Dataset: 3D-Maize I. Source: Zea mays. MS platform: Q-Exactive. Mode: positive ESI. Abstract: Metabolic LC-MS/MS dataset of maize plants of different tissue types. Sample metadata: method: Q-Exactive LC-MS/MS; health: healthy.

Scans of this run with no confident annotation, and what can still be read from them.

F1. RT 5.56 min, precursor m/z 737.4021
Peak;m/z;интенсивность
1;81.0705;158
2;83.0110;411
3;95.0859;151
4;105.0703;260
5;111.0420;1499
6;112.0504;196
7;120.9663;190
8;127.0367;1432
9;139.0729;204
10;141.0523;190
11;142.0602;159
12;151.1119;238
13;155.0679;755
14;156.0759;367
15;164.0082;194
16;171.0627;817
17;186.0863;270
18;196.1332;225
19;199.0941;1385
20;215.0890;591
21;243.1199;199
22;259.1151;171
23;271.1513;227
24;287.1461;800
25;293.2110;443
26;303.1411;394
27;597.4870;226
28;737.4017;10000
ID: Fragments with one fitting formula: 112.0504 C4H6N3O+, 105.0703 C8H9+, 95.0859 C7H11+, 81.0705 C6H9+. Ranked ion formulas (unconfirmed): C44H58NaO8+ 0.09. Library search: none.

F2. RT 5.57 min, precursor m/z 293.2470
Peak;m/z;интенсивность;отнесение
1;79.0549;847;C6H7+
2;81.0705;9482;C6H9+
3;82.0738;674;
4;83.0862;709;C6H11+
5;93.0704;1324;C7H9+
6;95.0860;10000;C7H11+
7;96.0893;837;
8;107.0859;1068;C8H11+
9;109.1015;5234;C8H13+
10;119.0858;701;C9H11+
11;121.1014;1466;C9H13+
12;123.1170;2700;C9H15+
13;131.0856;988;C10H11+
14;133.1013;718;C10H13+
15;135.1169;1210;C10H15+
16;137.1325;1676;C10H17+
17;147.1168;635;C11H15+
18;149.1325;1008;C11H17+
19;151.1118;2676;C10H15O+
20;151.1481;692;C11H19+
21;159.1168;962;C12H15+
22;161.1325;684;C12H17+
23;173.1325;1265;
24;177.1275;839;C12H17O+
25;187.1483;706;
26;243.2107;1060;C18H27+
27;261.2213;1121;C18H29O+
28;293.2472;1978;precursor
ID: Tentatively the lipid FA 18:3 methyl ester (C19H32O2, [M+H]+).

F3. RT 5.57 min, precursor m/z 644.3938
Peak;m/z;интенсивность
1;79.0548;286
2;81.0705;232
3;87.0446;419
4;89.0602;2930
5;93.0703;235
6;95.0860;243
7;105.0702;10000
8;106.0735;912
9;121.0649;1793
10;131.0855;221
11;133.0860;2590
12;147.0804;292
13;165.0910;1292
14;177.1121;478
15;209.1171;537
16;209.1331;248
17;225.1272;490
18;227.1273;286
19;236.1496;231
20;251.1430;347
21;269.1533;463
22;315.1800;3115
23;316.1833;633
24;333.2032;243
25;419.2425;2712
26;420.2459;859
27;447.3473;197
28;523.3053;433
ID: Fragments with one fitting formula: 105.0702 C8H9+, 89.0602 C4H9O2+. Commonly read as 89.0602 (polyethylene glycol unit), though other structures fit. Formula: undetermined. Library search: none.

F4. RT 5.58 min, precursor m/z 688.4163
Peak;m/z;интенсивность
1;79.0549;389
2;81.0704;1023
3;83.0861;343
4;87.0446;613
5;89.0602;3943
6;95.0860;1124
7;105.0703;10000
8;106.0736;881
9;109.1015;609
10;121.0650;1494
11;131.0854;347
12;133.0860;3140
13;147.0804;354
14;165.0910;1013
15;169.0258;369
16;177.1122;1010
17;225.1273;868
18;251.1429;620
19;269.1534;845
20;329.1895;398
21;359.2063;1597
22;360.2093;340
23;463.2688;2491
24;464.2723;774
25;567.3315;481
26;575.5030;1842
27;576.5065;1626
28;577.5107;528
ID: Fragments with one fitting formula: 109.1015 C8H13+, 105.0703 C8H9+, 95.0860 C7H11+, 89.0602 C4H9O2+, 87.0446 C4H7O2+, 81.0704 C6H9+. Commonly read as 89.0602 (polyethylene glycol unit), though other structures fit. Formula: undetermined. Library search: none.

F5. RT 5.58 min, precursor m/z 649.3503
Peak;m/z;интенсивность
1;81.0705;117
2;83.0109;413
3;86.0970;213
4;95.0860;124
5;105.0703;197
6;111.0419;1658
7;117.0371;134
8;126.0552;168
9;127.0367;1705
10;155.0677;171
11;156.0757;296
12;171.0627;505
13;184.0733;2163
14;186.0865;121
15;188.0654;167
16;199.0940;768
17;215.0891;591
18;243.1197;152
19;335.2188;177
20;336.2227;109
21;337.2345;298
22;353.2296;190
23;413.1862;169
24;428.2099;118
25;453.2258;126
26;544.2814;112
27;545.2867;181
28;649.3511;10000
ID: Fragments with one fitting formula: 105.0703 C8H9+, 95.0860 C7H11+, 86.0970 C5H12N+, 81.0705 C6H9+. Formula: undetermined. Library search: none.

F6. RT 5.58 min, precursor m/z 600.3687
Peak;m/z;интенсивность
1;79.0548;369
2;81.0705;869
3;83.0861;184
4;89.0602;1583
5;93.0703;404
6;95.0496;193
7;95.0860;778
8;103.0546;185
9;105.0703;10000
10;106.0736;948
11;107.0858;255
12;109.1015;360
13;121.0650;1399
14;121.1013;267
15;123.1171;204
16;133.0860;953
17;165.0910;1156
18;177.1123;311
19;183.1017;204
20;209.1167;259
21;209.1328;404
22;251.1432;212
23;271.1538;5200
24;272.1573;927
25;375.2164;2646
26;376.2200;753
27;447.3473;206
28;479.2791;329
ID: Ranked ion formulas (unconfirmed): C38H50NO5+ 0.55. If C38H50NO5+: fragments: 375.2164 C22H31O5+, 271.1538 C14H23O5+, 209.1328 C16H17+, 165.0910 C10H13O2+, 121.0650 C8H9O+, 105.0703 C8H9+, 95.0860 C7H11+, 93.0703 C7H9+, 81.0705 C6H9+. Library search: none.

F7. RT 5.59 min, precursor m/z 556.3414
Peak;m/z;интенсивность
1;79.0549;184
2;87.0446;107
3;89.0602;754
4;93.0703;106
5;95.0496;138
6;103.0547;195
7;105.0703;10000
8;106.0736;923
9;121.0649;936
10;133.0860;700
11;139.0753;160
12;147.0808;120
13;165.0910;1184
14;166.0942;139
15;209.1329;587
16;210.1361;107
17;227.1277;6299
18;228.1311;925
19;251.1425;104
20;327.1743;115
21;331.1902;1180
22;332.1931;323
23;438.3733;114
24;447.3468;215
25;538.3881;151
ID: Fragments with one fitting formula: 105.0703 C8H9+, 89.0602 C4H9O2+. Formula: undetermined. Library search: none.

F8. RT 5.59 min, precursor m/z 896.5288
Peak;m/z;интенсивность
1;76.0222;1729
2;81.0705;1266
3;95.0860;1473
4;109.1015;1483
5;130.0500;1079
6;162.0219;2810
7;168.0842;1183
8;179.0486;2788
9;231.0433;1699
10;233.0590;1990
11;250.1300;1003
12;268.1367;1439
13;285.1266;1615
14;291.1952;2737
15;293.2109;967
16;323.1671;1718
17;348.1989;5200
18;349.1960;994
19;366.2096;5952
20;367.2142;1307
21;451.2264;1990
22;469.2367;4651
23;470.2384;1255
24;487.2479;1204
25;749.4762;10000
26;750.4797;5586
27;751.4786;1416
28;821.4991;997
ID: Fragments with one fitting formula: 130.0500 C5H8NO3+, 109.1015 C8H13+, 95.0860 C7H11+, 81.0705 C6H9+. Formula: undetermined. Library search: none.
